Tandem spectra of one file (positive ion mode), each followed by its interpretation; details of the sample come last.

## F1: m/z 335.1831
- HIGH: 335.1824 [precursor]
- LOW: 251.1252 [C12H20NaO4+],317.1718 [C17H26NaO4+],99.0444 [C5H7O2+],207.1376 [C13H19O2+],109.0650 [C7H9O+],125.0962 [C8H13O+],95.0496 [C6H7O+],85.0653 [C5H9O+],93.0704 [C7H9+],107.0859 [C8H11+],145.0864 [C7H13O3+],95.0859 [C7H11+],123.0808 [C8H11O+],149.0962 [C10H13O+],319.1616,81.0704 [C6H9+],119.0858 [C9H11+]
-> Best ion formula, uncertain: C17H28NaO5+. This ion alone may not settle the call. Confidence 0.52. Observed at 2.8 min.

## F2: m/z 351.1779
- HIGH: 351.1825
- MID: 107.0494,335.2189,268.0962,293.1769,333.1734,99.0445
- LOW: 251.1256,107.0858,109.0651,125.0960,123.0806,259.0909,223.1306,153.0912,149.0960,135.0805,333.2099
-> Low-mass fragments fit 149.0960 C10H13O+, 135.0805 C9H11O+, 125.0960 C8H13O+, 123.0806 C8H11O+, 109.0651 C7H9O+, 107.0858 C8H11+, 107.0494 C7H7O+, 99.0445 C5H7O2+. Observed at 2.8 min.

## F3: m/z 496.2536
- HIGH: 107.0495 [C7H7O+],187.1116 [C13H15O+]
- MID: 281.1533,133.0648 [C9H9O+],147.0803 [C10H11O+],108.0528,151.0389 [C8H7O3+],161.0958 [C11H13O+]
- LOW: 282.1565,299.1636 [C19H23O3+],181.0495 [C9H9O4+],188.1152,121.0650,496.2578 [precursor],145.0646,447.3491,185.0809,89.0603
-> Tentatively OCC1OC(OC(CCc2ccc(O)cc2)CC(O)CCc2ccc(O)cc2)C(O)C(O)C1O or a related isomer (C25H34O9, [M+NH4]+). Confidence 0.52. Observed at 2.8 min.
Structure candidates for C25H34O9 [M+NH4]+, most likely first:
- 52% OCC1OC(OC(CCc2ccc(O)cc2)CC(O)CCc2ccc(O)cc2)C(O)C(O)C1O
- 6% OCC1OC(OC(CCc2ccc(O)cc2)C(O)CCCc2ccc(O)cc2)C(O)C(O)C1O
- 42% not listed

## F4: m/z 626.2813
- HIGH: 107.0494 [C7H7O+],133.0648 [C9H9O+],297.1482 [C19H21O3+]
- MID: 315.1585 [C19H23O4+],177.0908 [C11H13O2+],191.1063 [C12H15O2+],115.0392 [C5H7O3+],133.0500 [C5H9O4+],149.0596 [C9H9O2+],298.1518,108.0528,87.0446 [C4H7O2+],134.0683,279.1376 [C19H19O2+],165.0909 [C10H13O2+],97.0288 [C5H5O2+]
- LOW: 184.0735,316.1618
-> Tentatively O=C(CCc1ccc(O)cc1)CC(CCc1ccc(O)cc1)OC1OCC(O)C(OC2OC(CO)C(O)C(O)C2O)C1O or a related isomer (C30H40O13, [M+NH4]+). Class: Diarylheptanoids. Confidence 0.53. Observed at 2.8 min.
Structure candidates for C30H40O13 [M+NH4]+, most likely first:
- 5% O=C(CCc1ccc(O)cc1)CC(CCc1ccc(O)cc1)OC1OC(CO)C(O)C(O)C1OC1OCC(O)(CO)C1O
- 4% O=C(CCc1ccc(O)cc1)CC(CCc1ccc(O)cc1)OC1OC(COC2OC(CO)C(O)C2O)C(O)C(O)C1O
- 4% O=C(CCc1ccc(O)cc1)CC(CCc1ccc(O)cc1)OC1OC(COC2OCC(O)(CO)C2O)C(O)C(O)C1O
- 3% O=C(CCc1ccc(O)cc1)CC(CCc1ccc(O)cc1)OC1OCC(O)C(OC2OC(CO)C(O)C(O)C2O)C1O
- 84% not listed

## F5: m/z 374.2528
- HIGH: 209.1171,311.1853 [C17H27O5+],293.1790,99.0445 [C5H7O2+],177.0909 [C11H13O2+],125.0962 [C8H13O+],109.0652 [C7H9O+],137.0596 [C8H9O2+],125.0599 [C7H9O2+],141.0909 [C8H13O2+],97.0652 [C6H9O+],95.0495 [C6H7O+],107.0858 [C8H11+],153.0908 [C9H13O2+],123.0807 [C8H11O+],95.0861 [C7H11+],111.0808 [C7H11O+],109.1016 [C8H13+]
-> C19H36NO6+; most likely C19H32O6 as [M+NH4]+. No structure assigned. Confidence 0.83. Observed at 2.9 min.

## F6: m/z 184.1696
- HIGH: 184.1695 [precursor]
- MID: 127.1118 [C8H15O+]
- LOW: 153.0545,149.0961,167.1064,107.0858 [C8H11+],125.0598,121.1014 [C9H13+],109.1014 [C8H13+],128.1152,109.0651,154.0621,93.0703 [C7H9+]
-> Best ion formula, uncertain: C11H22NO+. Possibly formed in the source. Confidence 0.64. Observed at 2.9 min.

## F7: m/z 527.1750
- HIGH: 181.0494 [C9H9O4+]
- MID: 185.0806 [C9H13O4+],182.0527,199.0599 [C9H11O5+],325.0913 [C15H17O8+],153.0545 [C8H9O3+]
- LOW: 155.0702 [C8H11O3+],140.0467,343.1018,81.0340
-> Tentatively COc1cc(C(=O)OCC2OC(Oc3cc(OC)c(OC)c(OC)c3)C(O)C(O)C2O)cc(OC)c1O or a related isomer (C24H30O13, [M+H]+). Class: Tannins. Confidence 0.53. Observed at 2.9 min.
Structure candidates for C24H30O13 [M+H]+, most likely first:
- 12% COc1cc(C(=O)OCC2OC(Oc3cc(OC)c(OC)c(OC)c3)C(O)C(O)C2O)cc(OC)c1O
- 4% COc1cc(OC)c(OC2OC(COC(=O)c3cc(OC)c(O)c(OC)c3)C(O)C(O)C2O)c(OC)c1 (in silico)
- 84% not listed

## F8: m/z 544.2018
- HIGH: 181.0494 [C9H9O4+]
- MID: 185.0806 [C9H13O4+],182.0527,199.0599 [C9H11O5+],325.0912 [C15H17O8+],153.0545 [C8H9O3+]
- LOW: 343.1020 [C15H19O9+],155.0702,186.0840,140.0466
-> Tentatively COc1cc(C(=O)OCC2OC(Oc3cc(OC)c(OC)c(OC)c3)C(O)C(O)C2O)cc(OC)c1O or a related isomer (C24H30O13, [M+NH4]+). Class: Tannins. Confidence 0.53. Observed at 2.9 min.
Structure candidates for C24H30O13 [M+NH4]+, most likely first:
- 38% COc1cc(C(=O)OCC2OC(Oc3cc(OC)c(OC)c(OC)c3)C(O)C(O)C2O)cc(OC)c1O
- 62% not listed

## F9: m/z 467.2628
- HIGH: 467.2645 [precursor]
- MID: 102.0917,449.2537,251.1243,409.2198 [C20H34NaO7+],451.2688,351.1804,89.0602 [C4H9O2+],121.0286 [C7H5O2+]
- LOW: 309.1691 [C17H25O5+],99.0445 [C5H7O2+],151.0389 [C8H7O3+],207.0996 [C10H16NaO3+],133.0860 [C6H13O3+],167.0698 [C9H11O3+],450.2564,95.0495 [C6H7O+],391.2101 [C20H32NaO6+]
-> Best ion formula, uncertain: C23H40NaO8+. A better scan would help confirm this. Confidence 0.57. Observed at 2.9 min.

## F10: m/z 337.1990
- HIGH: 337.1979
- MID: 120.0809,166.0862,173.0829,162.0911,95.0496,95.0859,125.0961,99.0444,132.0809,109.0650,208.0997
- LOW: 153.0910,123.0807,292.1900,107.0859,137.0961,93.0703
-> Low-mass fragments fit 137.0961 C9H13O+, 132.0809 C9H10N+, 125.0961 C8H13O+, 123.0807 C8H11O+, 120.0809 C8H10N+, 109.0650 C7H9O+, 107.0859 C8H11+, 99.0444 C5H7O2+, 95.0859 C7H11+, 95.0496 C6H7O+, 93.0703 C7H9+. Observed at 2.9 min.

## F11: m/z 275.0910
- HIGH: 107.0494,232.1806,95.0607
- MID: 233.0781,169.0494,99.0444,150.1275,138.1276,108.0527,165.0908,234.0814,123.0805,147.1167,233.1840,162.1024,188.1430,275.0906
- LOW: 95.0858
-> Likely phloretin, O=C(CCc1ccc(O)cc1)c1c(O)cc(O)cc1O or a close isomer (C15H14O5, [M+H]+). Much of the strong signal is not assigned to this ion. Observed at 3.0 min.

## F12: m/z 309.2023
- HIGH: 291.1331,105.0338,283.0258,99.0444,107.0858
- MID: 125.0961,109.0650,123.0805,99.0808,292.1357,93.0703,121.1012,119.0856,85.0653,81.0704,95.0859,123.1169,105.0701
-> Low-mass fragments fit 125.0961 C8H13O+, 123.1169 C9H15+, 109.0650 C7H9O+, 107.0858 C8H11+, 105.0701 C8H9+, 99.0808 C6H11O+, 99.0444 C5H7O2+, 95.0859 C7H11+, 93.0703 C7H9+, 85.0653 C5H9O+, 81.0704 C6H9+. Observed at 3.0 min.

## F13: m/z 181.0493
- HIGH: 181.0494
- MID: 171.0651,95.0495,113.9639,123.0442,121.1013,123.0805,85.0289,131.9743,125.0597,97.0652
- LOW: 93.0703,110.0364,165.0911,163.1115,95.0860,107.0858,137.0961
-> The ion is C9H9O4+. Observed at 3.0 min.

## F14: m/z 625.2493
- HIGH: 181.0493 [C9H9O4+]
- MID: 265.1430 [C15H21O4+],182.0527,199.0599 [C9H11O5+]
- LOW: 343.1017 [C15H19O9+],325.0911,155.0701,140.0466,266.1465,247.1326,193.0859,151.0390
-> Tentatively COc1cc(C(=O)OCC2OC(OC3CC4(C)COC(C)(C3)C4(O)C=CC(C)=CC(=O)O)C(O)C(O)C2O)cc(OC)c1O or a related isomer (C30H40O14, [M+H]+). Class: Tannins. Confidence 0.64. Observed at 3.0 min.
Structure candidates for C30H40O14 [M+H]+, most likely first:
- 64% COc1cc(C(=O)OCC2OC(OC3CC4(C)COC(C)(C3)C4(O)C=CC(C)=CC(=O)O)C(O)C(O)C2O)cc(OC)c1O
- 36% not listed

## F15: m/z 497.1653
- HIGH: 151.0389 [C8H7O3+]
- MID: 185.0806 [C9H13O4+],169.0493 [C8H9O4+],152.0422,295.0807 [C14H15O7+],153.0545 [C8H9O3+]
- LOW: 125.0597 [C7H9O2+],81.0340,275.0910,313.0910,109.0286,85.0289
-> Tentatively COc1cc(C(=O)OCC2OC(Oc3cc(OC)c(OC)c(OC)c3)C(O)C(O)C2O)ccc1O or a related isomer (C23H28O12, [M+H]+). Class: Tannins. Confidence 0.53. Observed at 3.0 min.
Structure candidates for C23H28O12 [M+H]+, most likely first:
- 53% COc1cc(C(=O)OCC2OC(Oc3cc(OC)c(OC)c(OC)c3)C(O)C(O)C2O)ccc1O
- 47% not listed

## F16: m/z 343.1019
- HIGH: 181.0494 [C9H9O4+]
- MID: 182.0528,155.0701 [C8H11O3+],137.0596 [C8H9O2+],140.0467,173.0809 [C8H13O4+],81.0340 [C5H5O+],325.0917 [C15H17O8+]
- LOW: 199.0598 [C9H11O5+],163.0752 [C10H11O2+],99.0444,95.0859,85.0289,95.0496,127.0754,111.0807,81.0704,76.0400
-> Tentatively COc1cc(C(=O)OCC2OC(O)C(O)C(O)C2O)cc(OC)c1O or a related isomer (C15H20O10, [M+H-H2O]+). Confidence 0.58. Observed at 3.0 min.
Structure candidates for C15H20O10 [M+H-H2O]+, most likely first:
- 58% COc1cc(C(=O)OCC2OC(O)C(O)C(O)C2O)cc(OC)c1O
- 4% Benzoic acid + 1O, 2MeO, O-Hex, COc1cc(C(=O)OC2OC(CO)C(O)C(O)C2O)cc(OC)c1O
- 38% not listed

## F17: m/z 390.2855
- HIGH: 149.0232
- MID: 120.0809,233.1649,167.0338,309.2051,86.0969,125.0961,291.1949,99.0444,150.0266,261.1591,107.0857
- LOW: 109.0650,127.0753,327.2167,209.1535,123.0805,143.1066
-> Low-mass fragments fit 125.0961 C8H13O+, 120.0809 C8H10N+, 107.0857 C8H11+, 99.0444 C5H7O2+, 86.0969 C5H12N+. Observed at 3.0 min.

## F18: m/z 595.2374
- HIGH: 151.0389 [C8H7O3+]
- MID: 265.1430 [C15H21O4+],169.0494 [C8H9O4+],152.0422,313.0913 [C14H17O8+],295.0805 [C14H15O7+]
- LOW: 266.1461,193.0858 [C11H13O3+],247.1324 [C15H19O3+],111.0443 [C6H7O2+],125.0599,139.0388,97.0288
-> Best ion formula, uncertain: C29H39O13+. Confidence 0.81. Observed at 3.0 min.

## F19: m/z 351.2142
- HIGH: 351.2140 [precursor]
- LOW: 235.0938 [C11H16NaO4+],333.2040 [C18H30NaO4+],293.1765,251.1251 [C12H20NaO4+],99.0443 [C5H7O2+],109.0288 [C6H5O2+],167.0695 [C9H11O3+],293.1401,109.0651 [C7H9O+],107.0858 [C8H11+],123.0804 [C8H11O+],149.0959 [C10H13O+],93.0703 [C7H9+],335.1891,125.0961 [C8H13O+],334.2057,207.1364 [C11H20NaO2+]
-> Best ion formula, uncertain: C18H32NaO5+. Confidence 0.56. Observed at 3.0 min.

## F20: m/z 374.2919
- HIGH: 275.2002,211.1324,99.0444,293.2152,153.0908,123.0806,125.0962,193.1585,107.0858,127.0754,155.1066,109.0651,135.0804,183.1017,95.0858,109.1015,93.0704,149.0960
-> Low-mass fragments fit 155.1066 C9H15O2+, 149.0960 C10H13O+, 135.0804 C9H11O+, 127.0754 C7H11O2+, 125.0962 C8H13O+, 123.0806 C8H11O+, 109.1015 C8H13+, 109.0651 C7H9O+, 107.0858 C8H11+, 99.0444 C5H7O2+, 95.0858 C7H11+, 93.0704 C7H9+. Observed at 3.0 min.

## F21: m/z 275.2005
- HIGH: 232.1806,95.0608,149.0960 [C10H13O+],202.1074
- MID: 81.0705 [C6H9+],109.1014 [C8H13+],135.0805 [C9H11O+],123.1169 [C9H15+],147.1167 [C11H15+],107.0858 [C8H11+],95.0859 [C7H11+],123.0807 [C8H11O+],119.0858 [C9H11+],99.0445 [C5H7O2+],93.0703 [C7H9+],121.1013 [C9H13+],125.0598 [C7H9O2+],133.1012 [C10H13+]
-> C18H27O2+; most likely C18H26O2 as [M+H]+. No structure assigned. Confidence 0.73. Observed at 3.0 min.

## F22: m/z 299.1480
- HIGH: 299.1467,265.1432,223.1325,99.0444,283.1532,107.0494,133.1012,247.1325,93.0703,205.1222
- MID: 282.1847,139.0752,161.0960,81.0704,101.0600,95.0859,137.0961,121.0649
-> Losses from the precursor: C6H10O5 to 137.0961. Tentative formulas, best first: C15H23O6+ (score 0.78, explains 95%). If right, neutral C15H22O6, [M+H]+. If C15H23O6+: fragment formulas: 223.1325 C13H19O3+, 205.1222 C13H17O2+, 161.0960 C11H13O+, 139.0752 C8H11O2+, 137.0961 C9H13O+, 133.1012 C10H13+, 121.0649 C8H9O+, 107.0494 C7H7O+, 101.0600 C5H9O2+, 99.0444 C5H7O2+, 95.0859 C7H11+, 93.0703 C7H9+, 81.0704 C6H9+. Observed at 3.0 min.

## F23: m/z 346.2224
- HIGH: 125.0962 [C8H13O+],143.1066 [C8H15O2+],107.0858 [C8H11+],99.0444 [C5H7O2+],293.2155,275.2047,176.1181,123.0805 [C8H11O+],155.1066 [C9H15O2+],125.0598 [C7H9O2+],127.0754 [C7H11O2+],81.0703 [C6H9+],95.0496 [C6H7O+],95.0859 [C7H11+],93.0703 [C7H9+]
- MID: 153.0908 [C9H13O2+],85.0653 [C5H9O+],97.1015 [C7H13+]
-> C17H32NO6+; most likely C17H28O6 as [M+NH4]+. No structure assigned. Confidence 0.74. Observed at 3.0 min.

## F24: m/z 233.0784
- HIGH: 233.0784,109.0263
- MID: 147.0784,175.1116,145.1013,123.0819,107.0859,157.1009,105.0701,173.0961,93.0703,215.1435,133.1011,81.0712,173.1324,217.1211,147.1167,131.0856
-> The ion is C11H14NaO4+. This ion alone may not settle the call. Observed at 3.1 min.

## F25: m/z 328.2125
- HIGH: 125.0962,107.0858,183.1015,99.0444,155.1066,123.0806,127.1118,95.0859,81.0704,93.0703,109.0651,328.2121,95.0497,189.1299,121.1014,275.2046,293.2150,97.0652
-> Low-mass fragments fit 127.1118 C8H15O+, 125.0962 C8H13O+, 123.0806 C8H11O+, 121.1014 C9H13+, 109.0651 C7H9O+, 107.0858 C8H11+, 99.0444 C5H7O2+, 97.0652 C6H9O+, 95.0859 C7H11+, 95.0497 C6H7O+, 93.0703 C7H9+, 81.0704 C6H9+. Tentative formulas, best first: C17H30NO5+ (score 0.39, explains 87%). Observed at 3.1 min.

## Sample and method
Sample origin: Homo sapiens
MS platform: Q Exactive
Preparation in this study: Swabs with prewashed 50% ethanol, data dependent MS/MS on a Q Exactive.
Material: skin or object surface swab
Extract: 50% ethanol swab
Dataset: MS Group 4 Person 4.1 through 4.4
